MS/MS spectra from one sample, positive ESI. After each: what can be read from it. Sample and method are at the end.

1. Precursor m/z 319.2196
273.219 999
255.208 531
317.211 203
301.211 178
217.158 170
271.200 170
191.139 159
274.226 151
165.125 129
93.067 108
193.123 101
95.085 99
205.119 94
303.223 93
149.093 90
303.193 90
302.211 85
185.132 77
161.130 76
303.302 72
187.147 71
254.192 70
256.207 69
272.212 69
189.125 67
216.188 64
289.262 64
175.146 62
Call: Ion formula probably C20H29O3+. The selected precursor is its M+2 isotope peak. Confidence 0.60. Eluted at 5.8 min.

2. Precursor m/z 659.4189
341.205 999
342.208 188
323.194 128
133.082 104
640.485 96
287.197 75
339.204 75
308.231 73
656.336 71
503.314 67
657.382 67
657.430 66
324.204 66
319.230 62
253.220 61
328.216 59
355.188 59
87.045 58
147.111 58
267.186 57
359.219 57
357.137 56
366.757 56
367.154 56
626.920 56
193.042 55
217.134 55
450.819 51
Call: Small ions: 147.111 C6H15N2O2+, 87.045 C4H7O2+. Eluted at 5.8 min.

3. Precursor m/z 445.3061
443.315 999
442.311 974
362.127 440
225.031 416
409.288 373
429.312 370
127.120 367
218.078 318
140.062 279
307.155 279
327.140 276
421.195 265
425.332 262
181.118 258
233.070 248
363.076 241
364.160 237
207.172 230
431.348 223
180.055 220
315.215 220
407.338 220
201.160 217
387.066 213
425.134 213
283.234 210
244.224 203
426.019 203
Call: Losses from the precursor: 2 H2O to 409.288. Eluted at 5.6 min.

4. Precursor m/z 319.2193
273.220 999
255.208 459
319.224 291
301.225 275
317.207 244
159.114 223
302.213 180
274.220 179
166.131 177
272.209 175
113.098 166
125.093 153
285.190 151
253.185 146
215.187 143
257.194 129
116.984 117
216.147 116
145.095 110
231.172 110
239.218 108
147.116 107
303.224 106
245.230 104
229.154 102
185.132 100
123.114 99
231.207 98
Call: Small ions: 113.098 C7H13O+. Eluted at 5.3 min.

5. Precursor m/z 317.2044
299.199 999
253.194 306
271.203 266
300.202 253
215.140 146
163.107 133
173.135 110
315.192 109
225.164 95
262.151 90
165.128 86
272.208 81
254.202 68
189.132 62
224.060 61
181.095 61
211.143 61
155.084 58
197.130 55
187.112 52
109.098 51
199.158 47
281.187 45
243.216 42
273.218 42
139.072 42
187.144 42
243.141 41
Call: Ion formula probably C15H29N2O5+. This spectrum alone may not be enough to confirm it. Confidence 0.67. Eluted at 5.5 min.
Annotated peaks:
- 139.072 C3H11N2O4+ (C12H18O lost)
- 155.084 C12H11+ (C3H18N2O5 lost)
- 163.107 C6H15N2O3+ (C9H14O2 lost)
- 165.128 C11H17O+ (C4H12N2O4 lost)
- 187.112 C13H15O+ (C2H14N2O4 lost)
- 187.144 C9H19N2O2+ (C6H10O3 lost)
- 197.130 C10H17N2O2+ (C5H12O3 lost)
- 211.143 C11H19N2O2+ (C4H10O3 lost)
- 215.140 C10H19N2O3+ (C5H10O2 lost)
- 271.203 C14H27N2O3+ (CH2O2 lost)
- 273.218 C14H29N2O3+ (CO2 lost)
- 281.187 C15H25N2O3+ (2 H2O lost)
- 299.199 C15H27N2O4+ (H2O lost)

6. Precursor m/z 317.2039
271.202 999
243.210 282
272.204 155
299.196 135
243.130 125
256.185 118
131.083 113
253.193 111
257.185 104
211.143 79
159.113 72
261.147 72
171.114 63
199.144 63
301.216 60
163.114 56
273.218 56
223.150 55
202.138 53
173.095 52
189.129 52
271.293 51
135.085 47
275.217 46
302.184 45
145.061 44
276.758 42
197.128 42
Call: Ion formula probably C15H29N2O5+. This scan alone may not settle the call. Confidence 0.72. Eluted at 5.2 min.
Annotated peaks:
- 131.083 C5H11N2O2+ (C10H18O3 lost)
- 145.061 C5H9N2O3+ (C10H20O2 lost)
- 159.113 C7H15N2O2+ (C8H14O3 lost)
- 171.114 C8H15N2O2+ (C7H14O3 lost)
- 173.095 C12H13O+ (C3H16N2O4 lost)
- 189.129 C13H17O+ (C2H12N2O4 lost)
- 197.128 C10H17N2O2+ (C5H12O3 lost)
- 199.144 C10H19N2O2+ (C5H10O3 lost)
- 211.143 C11H19N2O2+ (C4H10O3 lost)
- 253.193 C14H25N2O2+ (CH2O2 + H2O lost)
- 257.185 C13H25N2O3+ (C2H4O2 lost)
- 271.202 C14H27N2O3+ (CH2O2 lost)
- 273.218 C14H29N2O3+ (CO2 lost)
- 299.196 C15H27N2O4+ (H2O lost)

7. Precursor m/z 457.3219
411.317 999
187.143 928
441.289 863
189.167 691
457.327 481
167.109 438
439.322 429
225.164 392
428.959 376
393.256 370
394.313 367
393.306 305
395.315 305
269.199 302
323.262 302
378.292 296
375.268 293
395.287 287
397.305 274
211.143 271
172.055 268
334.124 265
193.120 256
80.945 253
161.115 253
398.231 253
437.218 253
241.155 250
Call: Losses from the precursor: CH2O2 to 411.317, CH2O2 + H2O to 393.306. Eluted at 5.5 min.

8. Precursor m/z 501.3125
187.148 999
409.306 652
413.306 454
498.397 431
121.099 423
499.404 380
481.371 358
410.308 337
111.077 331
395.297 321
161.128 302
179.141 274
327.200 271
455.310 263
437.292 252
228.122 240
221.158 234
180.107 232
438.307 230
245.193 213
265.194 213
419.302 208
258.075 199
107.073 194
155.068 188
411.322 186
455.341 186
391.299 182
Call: Losses from the precursor: CH2O2 to 455.310, CH2O2 + H2O to 437.292. Eluted at 5.9 min.

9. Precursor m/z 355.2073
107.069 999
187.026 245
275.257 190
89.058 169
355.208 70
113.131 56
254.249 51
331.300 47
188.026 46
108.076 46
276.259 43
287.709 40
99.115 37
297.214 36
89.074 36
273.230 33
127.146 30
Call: Small ions: 113.131 C8H17+, 107.069 C4H11O3+, 89.058 C4H9O2+. Eluted at 6.0 min.

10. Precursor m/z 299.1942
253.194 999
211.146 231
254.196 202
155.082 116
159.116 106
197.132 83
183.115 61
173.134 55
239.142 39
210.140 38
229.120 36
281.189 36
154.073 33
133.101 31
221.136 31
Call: Ranked ion formulas (unconfirmed): C15H27N2O4+ (score 0.10, explains 84%). Eluted at 5.5 min.

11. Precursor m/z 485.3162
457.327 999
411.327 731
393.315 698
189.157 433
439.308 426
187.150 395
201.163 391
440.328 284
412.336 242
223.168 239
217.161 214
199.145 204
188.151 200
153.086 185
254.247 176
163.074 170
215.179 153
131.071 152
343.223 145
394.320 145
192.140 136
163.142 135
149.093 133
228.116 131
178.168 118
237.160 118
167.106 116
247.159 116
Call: Losses from the precursor: CH2O2 to 439.308. Small ions: 163.142 C7H19N2O2+. Eluted at 5.5 min.

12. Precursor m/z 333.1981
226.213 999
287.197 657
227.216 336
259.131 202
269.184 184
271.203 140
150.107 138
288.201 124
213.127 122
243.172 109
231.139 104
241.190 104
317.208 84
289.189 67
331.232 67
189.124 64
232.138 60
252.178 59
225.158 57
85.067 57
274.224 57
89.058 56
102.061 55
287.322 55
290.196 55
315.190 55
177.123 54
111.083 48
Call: Losses from the precursor: CH2O2 + H2O to 269.184. Small ions: 89.058 C4H9O2+. Eluted at 5.4 min.

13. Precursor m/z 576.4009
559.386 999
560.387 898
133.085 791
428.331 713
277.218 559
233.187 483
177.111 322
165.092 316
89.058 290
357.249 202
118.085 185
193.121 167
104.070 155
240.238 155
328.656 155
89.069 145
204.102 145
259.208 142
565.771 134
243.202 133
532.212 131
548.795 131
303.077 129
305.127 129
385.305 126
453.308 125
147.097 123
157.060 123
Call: Small ions: 118.085 C5H12NO2+, 104.070 C4H10NO2+. Eluted at 6.2 min.

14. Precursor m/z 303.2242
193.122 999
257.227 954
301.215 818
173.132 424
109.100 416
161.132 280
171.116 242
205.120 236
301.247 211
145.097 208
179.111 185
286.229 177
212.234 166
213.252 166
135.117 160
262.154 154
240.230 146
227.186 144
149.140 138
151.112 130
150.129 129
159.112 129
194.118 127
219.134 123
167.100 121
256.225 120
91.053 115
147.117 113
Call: Small ions: 149.140 C5H17N4O+. Eluted at 5.9 min.

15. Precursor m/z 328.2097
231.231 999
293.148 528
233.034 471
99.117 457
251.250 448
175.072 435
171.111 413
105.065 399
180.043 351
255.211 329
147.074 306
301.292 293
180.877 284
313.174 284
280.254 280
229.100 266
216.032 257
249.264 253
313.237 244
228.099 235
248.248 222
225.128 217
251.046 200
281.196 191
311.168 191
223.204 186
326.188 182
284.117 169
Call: Small ions: 99.117 C7H15+. Eluted at 5.8 min.

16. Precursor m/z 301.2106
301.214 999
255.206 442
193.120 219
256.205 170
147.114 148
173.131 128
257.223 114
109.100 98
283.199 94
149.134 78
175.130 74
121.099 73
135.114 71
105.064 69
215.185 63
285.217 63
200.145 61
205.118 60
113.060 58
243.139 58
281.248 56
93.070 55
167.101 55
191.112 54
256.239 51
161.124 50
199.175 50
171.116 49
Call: Ranked ion formulas (unconfirmed): C15H29N2O4+ (score 0.85, explains 80%). If right, neutral C15H28N2O4, [M+H]+. Assuming C15H29N2O4+: peaks explained: 283.199 C15H27N2O3+, 257.223 C14H29N2O2+, 255.206 C14H27N2O2+, 205.118 C8H17N2O4+, 200.145 C14H18N+, 193.120 C12H17O2+, 173.131 C13H17+, 171.116 C13H15+, 167.101 C5H15N2O4+, 147.114 C6H15N2O2+, 135.114 C5H15N2O2+, 121.099 C4H13N2O2+, 113.060 C6H9O2+, 109.100 C8H13+, 93.070 C7H9+. Losses from the precursor: H2O to 283.199, CH2O2 to 255.206. Eluted at 5.8 min.

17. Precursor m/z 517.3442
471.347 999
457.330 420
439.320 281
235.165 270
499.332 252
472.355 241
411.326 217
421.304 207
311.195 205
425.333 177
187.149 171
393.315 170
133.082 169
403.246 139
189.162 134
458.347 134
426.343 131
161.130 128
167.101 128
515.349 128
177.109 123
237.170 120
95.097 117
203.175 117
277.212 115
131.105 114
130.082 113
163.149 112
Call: Ranked ion formulas (unconfirmed): C26H49N2O8+ (score 0.15, explains 92%). Losses from the precursor: H2O to 499.332. Small ions: 163.149 C12H19+. Eluted at 6.1 min.

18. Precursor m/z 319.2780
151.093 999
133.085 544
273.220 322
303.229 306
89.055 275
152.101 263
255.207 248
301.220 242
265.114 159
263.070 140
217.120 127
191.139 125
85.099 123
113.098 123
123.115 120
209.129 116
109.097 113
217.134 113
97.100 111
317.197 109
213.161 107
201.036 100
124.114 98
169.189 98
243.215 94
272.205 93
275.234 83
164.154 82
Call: Small ions: 97.100 C7H13+, 85.099 C6H13+. Eluted at 6.1 min.

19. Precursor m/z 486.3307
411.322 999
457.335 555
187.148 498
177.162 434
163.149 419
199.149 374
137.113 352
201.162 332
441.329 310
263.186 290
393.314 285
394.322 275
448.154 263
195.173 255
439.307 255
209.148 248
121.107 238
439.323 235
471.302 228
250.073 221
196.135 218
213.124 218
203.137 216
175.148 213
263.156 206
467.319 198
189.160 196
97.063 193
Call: Ion formula probably C30H45O5+. The selected precursor is its M+1 isotope peak. Confidence 0.57. Eluted at 5.5 min.

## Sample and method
Species: Homo sapiens
Instrument: maXis
Preparation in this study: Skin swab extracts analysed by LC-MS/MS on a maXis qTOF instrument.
Sample: material: skin swab extract
Study: skin swabs
Accession: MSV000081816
